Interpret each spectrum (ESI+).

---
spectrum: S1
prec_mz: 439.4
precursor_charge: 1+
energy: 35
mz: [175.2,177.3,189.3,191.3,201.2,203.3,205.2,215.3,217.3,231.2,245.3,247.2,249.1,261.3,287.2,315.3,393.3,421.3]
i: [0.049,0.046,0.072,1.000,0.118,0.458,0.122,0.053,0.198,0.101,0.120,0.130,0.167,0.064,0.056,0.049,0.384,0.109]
Best ion formula, uncertain: C30H47O2+. The call may need more than this one scan. Observed at 30.8 min.

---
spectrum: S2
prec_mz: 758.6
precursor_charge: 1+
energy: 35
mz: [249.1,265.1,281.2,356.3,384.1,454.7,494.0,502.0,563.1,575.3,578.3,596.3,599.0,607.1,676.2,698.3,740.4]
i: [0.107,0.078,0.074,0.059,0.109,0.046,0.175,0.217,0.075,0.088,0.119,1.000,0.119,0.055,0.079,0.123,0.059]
Best ion formula, uncertain: C42H81NO8P+. The call may need more than this one scan. Observed at 30.8 min.

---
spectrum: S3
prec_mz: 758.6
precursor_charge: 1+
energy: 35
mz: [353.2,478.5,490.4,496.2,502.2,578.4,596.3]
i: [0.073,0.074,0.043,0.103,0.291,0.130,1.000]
Best ion formula, uncertain: C42H81NO8P+. The call may need more than this one scan. Observed at 30.8 min.

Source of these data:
Source given for the study: Spinacia oleracea
Acquired on: LTQ-FT (Thermo Fisher Scientific)
Sample metadata: tissue: leaf; cultivar: Kurohaminstarland; organism: Spinacia oleracea
Title: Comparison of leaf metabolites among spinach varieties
